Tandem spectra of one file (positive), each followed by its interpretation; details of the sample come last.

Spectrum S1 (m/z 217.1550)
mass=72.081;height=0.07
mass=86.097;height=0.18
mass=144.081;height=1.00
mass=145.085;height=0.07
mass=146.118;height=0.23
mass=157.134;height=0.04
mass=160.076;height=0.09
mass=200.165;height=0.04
C10H21N2O3+; most likely C10H20N2O3 as [M+H]+. No structure assigned. Much of the strong signal is not assigned to this ion. Eluted at 2.1 min.

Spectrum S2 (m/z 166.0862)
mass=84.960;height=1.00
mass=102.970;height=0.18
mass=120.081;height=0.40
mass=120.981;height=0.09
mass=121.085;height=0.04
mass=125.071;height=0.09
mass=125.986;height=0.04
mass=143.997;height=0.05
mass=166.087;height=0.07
Mass differences fit CH2O2 to 120.081. The ion is C9H12NO2+. Much of the strong signal is not assigned to this ion. Eluted at 1.3 min.

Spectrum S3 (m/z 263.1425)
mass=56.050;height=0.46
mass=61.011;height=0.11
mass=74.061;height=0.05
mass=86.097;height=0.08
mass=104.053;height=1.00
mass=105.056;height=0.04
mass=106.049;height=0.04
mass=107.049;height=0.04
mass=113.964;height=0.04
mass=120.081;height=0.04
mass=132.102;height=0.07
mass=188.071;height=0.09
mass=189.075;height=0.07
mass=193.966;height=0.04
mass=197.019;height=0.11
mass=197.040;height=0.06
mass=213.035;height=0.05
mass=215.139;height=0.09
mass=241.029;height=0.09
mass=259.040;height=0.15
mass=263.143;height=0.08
C11H23N2O3S+; most likely C11H22N2O3S as [M+H]+. No structure assigned. Eluted at 1.8 min.
Structure candidates for C11H22N2O3S [M+H]+, most likely first: Met-Leu, CSCCC(N)C(=O)NC(CC(C)C)C(=O)O (9%) | methionylisoleucine, CCC(C)C(NC(=O)C(N)CCSC)C(=O)O (6%) | other (85%)

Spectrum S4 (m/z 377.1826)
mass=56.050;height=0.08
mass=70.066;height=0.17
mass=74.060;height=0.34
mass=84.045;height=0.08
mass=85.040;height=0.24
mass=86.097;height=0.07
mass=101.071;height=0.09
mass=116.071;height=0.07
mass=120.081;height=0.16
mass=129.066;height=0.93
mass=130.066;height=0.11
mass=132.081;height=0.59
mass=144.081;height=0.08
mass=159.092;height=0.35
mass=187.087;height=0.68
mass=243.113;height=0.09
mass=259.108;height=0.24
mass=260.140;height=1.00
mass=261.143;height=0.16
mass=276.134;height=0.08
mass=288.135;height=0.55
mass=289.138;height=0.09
[M+H]+ of C18H24N4O5; a weak lead is CC(NC(=O)C(Cc1c[nH]c2ccccc12)NC(=O)C(N)C(C)O)C(=O)O or something close to it. Eluted at 2.0 min.
Structure candidates for C18H24N4O5 [M+H]+, most likely first: CC(NC(=O)C(Cc1c[nH]c2ccccc12)NC(=O)C(N)C(C)O)C(=O)O (56%) | other (44%)

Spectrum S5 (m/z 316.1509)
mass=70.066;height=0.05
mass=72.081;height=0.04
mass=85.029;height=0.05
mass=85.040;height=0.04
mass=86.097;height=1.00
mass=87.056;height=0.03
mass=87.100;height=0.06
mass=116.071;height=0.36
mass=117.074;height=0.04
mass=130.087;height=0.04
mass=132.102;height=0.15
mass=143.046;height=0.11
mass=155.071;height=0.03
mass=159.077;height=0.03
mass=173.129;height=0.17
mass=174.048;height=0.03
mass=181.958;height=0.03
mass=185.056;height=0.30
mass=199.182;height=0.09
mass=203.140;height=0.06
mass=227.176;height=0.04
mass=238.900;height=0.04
C13H22N3O6+; most likely C13H21N3O6 as [M+H]+. No structure assigned. Eluted at 1.6 min.

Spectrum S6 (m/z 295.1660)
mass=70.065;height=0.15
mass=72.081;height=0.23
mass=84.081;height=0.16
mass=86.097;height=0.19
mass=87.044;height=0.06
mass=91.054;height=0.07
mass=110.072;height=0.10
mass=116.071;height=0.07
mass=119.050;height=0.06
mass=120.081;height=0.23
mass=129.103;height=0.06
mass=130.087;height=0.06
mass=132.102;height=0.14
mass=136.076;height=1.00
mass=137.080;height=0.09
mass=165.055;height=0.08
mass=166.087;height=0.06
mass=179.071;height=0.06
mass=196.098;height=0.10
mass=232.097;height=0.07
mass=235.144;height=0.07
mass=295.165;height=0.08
[M+H]+ of C15H22N2O4; probably H-Tyr-Leu-OH, CC(C)CC(NC(=O)C(N)Cc1ccc(O)cc1)C(=O)O or a near isomer. Eluted at 2.3 min.
Structure candidates for C15H22N2O4 [M+H]+, most likely first: H-Tyr-Ile-OH, CCC(C)C(NC(=O)C(N)Cc1ccc(O)cc1)C(=O)O (30%) | H-Tyr-Leu-OH, CC(C)CC(NC(=O)C(N)Cc1ccc(O)cc1)C(=O)O (14%) | other (56%)

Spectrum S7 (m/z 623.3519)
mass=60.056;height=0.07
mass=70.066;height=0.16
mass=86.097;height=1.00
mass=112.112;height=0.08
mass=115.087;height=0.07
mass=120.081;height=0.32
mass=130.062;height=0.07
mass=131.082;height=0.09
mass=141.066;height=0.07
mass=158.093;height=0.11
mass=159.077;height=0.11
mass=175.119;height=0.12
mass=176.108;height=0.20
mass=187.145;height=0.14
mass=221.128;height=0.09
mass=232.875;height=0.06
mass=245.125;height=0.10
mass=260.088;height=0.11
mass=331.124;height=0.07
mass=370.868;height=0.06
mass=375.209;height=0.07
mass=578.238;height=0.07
Small ions: 159.077 C6H11N2O3+, 158.093 C6H12N3O2+, 120.081 C8H10N+, 86.097 C5H12N+, 70.066 C4H8N+. Formula: undetermined. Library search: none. Eluted at 2.3 min.

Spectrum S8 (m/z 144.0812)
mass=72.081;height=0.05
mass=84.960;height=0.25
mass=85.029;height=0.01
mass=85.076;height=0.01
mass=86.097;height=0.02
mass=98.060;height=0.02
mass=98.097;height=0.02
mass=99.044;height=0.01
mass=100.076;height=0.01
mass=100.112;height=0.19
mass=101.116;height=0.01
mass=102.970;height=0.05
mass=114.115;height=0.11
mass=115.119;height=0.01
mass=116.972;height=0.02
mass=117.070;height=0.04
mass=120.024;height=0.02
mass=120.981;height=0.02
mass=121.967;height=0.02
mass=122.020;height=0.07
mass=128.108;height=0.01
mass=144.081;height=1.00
Mass differences fit HCN to 117.070. Best ion formula, uncertain: C10H10N+. May be an in-source fragment. Eluted at 1.6 min.

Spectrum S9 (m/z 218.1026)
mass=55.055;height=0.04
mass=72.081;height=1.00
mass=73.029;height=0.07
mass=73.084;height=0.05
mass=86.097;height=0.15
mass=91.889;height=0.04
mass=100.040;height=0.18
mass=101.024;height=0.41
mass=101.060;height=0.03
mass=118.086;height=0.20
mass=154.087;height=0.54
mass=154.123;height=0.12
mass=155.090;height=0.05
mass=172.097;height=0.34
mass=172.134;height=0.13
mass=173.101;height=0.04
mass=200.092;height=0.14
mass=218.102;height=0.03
Mass differences fit H2O to 200.092, CH2O2 to 172.097, CH2O2 + H2O to 154.087. Likely 2-(3-carboxypropanoylamino)-3-methylbutanoic acid, CC(C)C(NC(=O)CCC(=O)O)C(=O)O (C9H15NO5, [M+H]+). Eluted at 1.3 min.
Structure candidates for C9H15NO5 [M+H]+, most likely first: 2-(3-carboxypropanoylamino)-3-methylbutanoic acid, CC(C)C(NC(=O)CCC(=O)O)C(=O)O (71%) | other (29%)

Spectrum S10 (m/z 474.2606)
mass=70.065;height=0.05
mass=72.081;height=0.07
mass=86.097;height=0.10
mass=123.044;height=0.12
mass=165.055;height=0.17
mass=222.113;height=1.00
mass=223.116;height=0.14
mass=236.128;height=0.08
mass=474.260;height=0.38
Likely Di-dihydrocaffeoyl spermidine, O=C(CCc1ccc(O)c(O)c1)NCCCCNCCCNC(=O)CCc1ccc(O)c(O)c1 (C25H35N3O6, [M+H]+). Class: Phenols. Eluted at 2.3 min.
Structure candidates for C25H35N3O6 [M+H]+, most likely first: Di-dihydrocaffeoyl spermidine, O=C(CCc1ccc(O)c(O)c1)NCCCCNCCCNC(=O)CCc1ccc(O)c(O)c1 (80%) | NCCCCN(CCCNC(=O)CCc1ccc(O)c(O)c1)C(=O)CCc1ccc(O)c(O)c1 (6%) | NCCCNCCCCN(C(=O)CCc1ccc(O)c(O)c1)C(=O)CCc1ccc(O)c(O)c1 (3%) | NCCCN(CCCCNC(=O)CCc1ccc(O)c(O)c1)C(=O)CCc1ccc(O)c(O)c1 (3%) | other (8%)

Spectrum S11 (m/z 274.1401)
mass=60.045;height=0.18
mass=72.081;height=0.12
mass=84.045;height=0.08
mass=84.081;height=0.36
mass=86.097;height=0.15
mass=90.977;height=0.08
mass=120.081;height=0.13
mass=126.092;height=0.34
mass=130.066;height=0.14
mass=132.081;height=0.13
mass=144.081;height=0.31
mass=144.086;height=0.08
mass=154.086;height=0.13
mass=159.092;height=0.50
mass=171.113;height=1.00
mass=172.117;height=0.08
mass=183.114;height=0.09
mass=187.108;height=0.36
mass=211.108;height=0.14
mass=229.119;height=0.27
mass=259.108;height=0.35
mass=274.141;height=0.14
Mass differences fit CH3NO to 229.119. C11H20N3O5+; most likely C11H19N3O5 as [M+H]+. No structure assigned. Eluted at 1.2 min.

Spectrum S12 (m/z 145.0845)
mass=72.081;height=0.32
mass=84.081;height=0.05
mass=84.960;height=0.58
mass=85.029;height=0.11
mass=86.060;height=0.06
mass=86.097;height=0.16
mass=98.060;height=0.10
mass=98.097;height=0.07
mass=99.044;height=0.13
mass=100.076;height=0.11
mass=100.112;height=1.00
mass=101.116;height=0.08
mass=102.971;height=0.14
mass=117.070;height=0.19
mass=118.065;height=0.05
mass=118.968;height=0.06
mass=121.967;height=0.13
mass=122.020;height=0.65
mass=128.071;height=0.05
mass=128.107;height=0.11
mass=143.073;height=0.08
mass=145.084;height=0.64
Small ions: 100.076 C5H10NO+, 99.044 C5H7O2+, 98.060 C5H8NO+, 85.029 C4H5O2+, 72.081 C4H10N+. Formula: undetermined. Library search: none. Eluted at 1.8 min.

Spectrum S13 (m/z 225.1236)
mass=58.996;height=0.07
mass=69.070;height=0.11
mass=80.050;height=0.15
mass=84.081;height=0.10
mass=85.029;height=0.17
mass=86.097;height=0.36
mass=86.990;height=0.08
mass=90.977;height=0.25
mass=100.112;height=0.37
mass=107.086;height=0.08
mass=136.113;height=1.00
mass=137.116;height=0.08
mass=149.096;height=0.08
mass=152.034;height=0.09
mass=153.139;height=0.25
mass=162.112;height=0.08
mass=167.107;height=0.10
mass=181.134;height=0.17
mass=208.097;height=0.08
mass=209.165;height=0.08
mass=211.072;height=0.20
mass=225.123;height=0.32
Mass differences fit CO2 to 181.134. C11H17N2O3+; most likely C11H16N2O3 as [M+H]+. No structure assigned. Eluted at 2.2 min.
Structure candidates for C11H16N2O3 [M+H]+, most likely first: NCCCCCn1c(C=O)ccc1C(=O)O (in silico) (12%) | other (88%)

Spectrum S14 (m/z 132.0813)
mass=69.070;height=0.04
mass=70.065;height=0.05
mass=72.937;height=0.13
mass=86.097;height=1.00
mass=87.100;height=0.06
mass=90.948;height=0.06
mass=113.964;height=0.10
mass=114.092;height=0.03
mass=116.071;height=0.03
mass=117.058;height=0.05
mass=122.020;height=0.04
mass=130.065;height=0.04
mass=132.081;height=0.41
Best ion formula, uncertain: C9H10N+. Much of the strong signal is not assigned to this ion. Eluted at 1.3 min.

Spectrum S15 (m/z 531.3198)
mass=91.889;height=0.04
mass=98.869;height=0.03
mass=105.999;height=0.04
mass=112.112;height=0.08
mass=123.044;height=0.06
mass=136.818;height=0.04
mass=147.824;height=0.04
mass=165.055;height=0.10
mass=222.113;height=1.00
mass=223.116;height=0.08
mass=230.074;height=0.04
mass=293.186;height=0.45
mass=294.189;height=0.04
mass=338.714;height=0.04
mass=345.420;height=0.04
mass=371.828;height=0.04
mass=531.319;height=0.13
Likely Kukoamine A, O=C(CCc1ccc(O)c(O)c1)NCCCNCCCCNCCCNC(=O)CCc1ccc(O)c(O)c1 (C28H42N4O6, [M+H]+). Class: Phenols. Eluted at 1.8 min.
Structure candidates for C28H42N4O6 [M+H]+, most likely first: Kukoamine A, O=C(CCc1ccc(O)c(O)c1)NCCCNCCCCNCCCNC(=O)CCc1ccc(O)c(O)c1 (79%) | Kukoamine B, NCCCN(CCCCNCCCNC(=O)CCc1ccc(O)c(O)c1)C(=O)CCc1ccc(O)c(O)c1 (14%) | other (7%)

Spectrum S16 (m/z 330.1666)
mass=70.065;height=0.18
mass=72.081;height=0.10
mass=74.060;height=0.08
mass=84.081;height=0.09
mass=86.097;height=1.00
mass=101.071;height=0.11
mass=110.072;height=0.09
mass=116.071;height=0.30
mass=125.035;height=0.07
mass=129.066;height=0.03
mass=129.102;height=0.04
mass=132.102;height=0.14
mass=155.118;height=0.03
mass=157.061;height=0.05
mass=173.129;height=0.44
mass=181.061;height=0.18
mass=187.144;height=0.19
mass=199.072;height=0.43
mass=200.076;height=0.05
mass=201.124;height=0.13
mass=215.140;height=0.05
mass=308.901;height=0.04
Mass differences fit C5H7NO3 to 201.124. C14H24N3O6+; most likely C14H23N3O6 as [M+H]+. No structure assigned. Eluted at 2.0 min.

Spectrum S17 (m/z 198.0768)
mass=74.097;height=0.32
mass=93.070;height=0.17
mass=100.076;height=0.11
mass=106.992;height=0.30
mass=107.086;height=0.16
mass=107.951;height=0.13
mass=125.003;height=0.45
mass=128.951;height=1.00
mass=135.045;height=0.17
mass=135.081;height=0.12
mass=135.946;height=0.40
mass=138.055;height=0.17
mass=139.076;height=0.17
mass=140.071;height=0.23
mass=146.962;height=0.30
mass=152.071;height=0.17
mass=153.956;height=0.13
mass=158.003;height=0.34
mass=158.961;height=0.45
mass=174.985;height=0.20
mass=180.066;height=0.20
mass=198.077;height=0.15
Mass differences fit H2O to 180.066, CH2O2 to 152.071, C2H4O2 to 138.055. The ion is C9H12NO4+. A better scan would help confirm this. Much of the strong signal is not assigned to this ion. Eluted at 2.0 min.

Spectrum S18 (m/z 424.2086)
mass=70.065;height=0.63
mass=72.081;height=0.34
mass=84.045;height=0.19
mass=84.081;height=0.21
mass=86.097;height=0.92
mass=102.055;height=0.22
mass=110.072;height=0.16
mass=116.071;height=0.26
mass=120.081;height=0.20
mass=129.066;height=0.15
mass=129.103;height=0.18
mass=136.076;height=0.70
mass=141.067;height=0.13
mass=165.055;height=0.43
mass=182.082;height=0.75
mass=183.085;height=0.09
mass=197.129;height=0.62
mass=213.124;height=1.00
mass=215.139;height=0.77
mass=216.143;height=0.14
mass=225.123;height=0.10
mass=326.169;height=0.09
[M+H]+ of C20H29N3O7; a weak lead is Glu-Leu-Tyr, CC(C)CC(NC(=O)C(N)CCC(=O)O)C(=O)NC(Cc1ccc(O)cc1)C(=O)O or something close to it. Eluted at 2.2 min.
Structure candidates for C20H29N3O7 [M+H]+, most likely first: Glu-Leu-Tyr, CC(C)CC(NC(=O)C(N)CCC(=O)O)C(=O)NC(Cc1ccc(O)cc1)C(=O)O (7%) | Leu-Glu-Tyr, CC(C)CC(N)C(=O)NC(CCC(=O)O)C(=O)NC(Cc1ccc(O)cc1)C(=O)O (5%) | Glu-Ile-Tyr, CCC(C)C(NC(=O)C(N)CCC(=O)O)C(=O)NC(Cc1ccc(O)cc1)C(=O)O (4%) | Ile-Glu-Tyr, CCC(C)C(N)C(=O)NC(CCC(=O)O)C(=O)NC(Cc1ccc(O)cc1)C(=O)O (3%) | other (81%)

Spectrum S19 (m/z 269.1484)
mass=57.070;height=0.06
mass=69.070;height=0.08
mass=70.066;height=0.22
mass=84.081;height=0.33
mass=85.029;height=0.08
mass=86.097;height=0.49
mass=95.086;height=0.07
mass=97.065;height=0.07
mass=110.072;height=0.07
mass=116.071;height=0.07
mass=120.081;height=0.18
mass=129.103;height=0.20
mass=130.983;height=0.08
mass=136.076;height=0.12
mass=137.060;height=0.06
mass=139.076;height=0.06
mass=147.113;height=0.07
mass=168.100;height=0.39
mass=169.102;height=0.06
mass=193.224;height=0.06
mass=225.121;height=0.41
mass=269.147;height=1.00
C11H22N2NaO4+; most likely C11H22N2O4 as [M+Na]+. No structure assigned. Class: Carboxylic acids and derivatives. Eluted at 2.2 min.

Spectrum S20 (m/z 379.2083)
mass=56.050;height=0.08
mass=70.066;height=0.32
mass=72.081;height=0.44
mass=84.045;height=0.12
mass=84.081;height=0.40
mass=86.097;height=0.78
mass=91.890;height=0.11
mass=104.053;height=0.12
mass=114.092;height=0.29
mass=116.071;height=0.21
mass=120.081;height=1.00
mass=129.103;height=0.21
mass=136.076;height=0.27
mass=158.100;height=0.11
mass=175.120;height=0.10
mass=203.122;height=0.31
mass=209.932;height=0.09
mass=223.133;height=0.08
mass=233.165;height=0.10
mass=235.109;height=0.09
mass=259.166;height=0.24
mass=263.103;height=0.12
C16H31N2O8+; most likely C16H30N2O8 as [M+H]+. No structure assigned. A better scan would help confirm this. Eluted at 2.2 min.

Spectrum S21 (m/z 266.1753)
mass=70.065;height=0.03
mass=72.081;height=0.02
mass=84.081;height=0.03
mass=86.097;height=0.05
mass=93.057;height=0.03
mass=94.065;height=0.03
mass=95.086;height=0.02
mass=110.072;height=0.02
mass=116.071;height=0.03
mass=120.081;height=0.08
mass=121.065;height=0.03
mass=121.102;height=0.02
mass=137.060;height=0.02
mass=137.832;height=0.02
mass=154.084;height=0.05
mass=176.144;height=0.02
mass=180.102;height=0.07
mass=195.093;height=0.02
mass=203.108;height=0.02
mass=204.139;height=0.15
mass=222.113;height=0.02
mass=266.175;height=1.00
C15H24NO3+; most likely C15H23NO3 as [M+H]+. No structure assigned. Eluted at 2.3 min.

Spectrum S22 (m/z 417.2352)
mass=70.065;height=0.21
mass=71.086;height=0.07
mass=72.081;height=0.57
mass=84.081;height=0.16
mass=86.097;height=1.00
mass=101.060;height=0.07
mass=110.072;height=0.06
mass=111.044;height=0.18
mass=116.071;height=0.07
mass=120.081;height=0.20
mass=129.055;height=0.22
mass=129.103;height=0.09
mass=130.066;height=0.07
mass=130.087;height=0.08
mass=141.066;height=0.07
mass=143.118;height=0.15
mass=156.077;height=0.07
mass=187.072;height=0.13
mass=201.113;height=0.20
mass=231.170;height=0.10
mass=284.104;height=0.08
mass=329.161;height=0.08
C18H33N4O7+; most likely C18H32N4O7 as [M+H]+. No structure assigned. A better scan would help confirm this. Eluted at 2.3 min.

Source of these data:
Source: Homo sapiens
Acquired on: Q Exactive
Preparation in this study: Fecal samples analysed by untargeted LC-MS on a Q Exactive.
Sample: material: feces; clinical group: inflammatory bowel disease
Study: IBD Stool Samples Metabolomics
Tags: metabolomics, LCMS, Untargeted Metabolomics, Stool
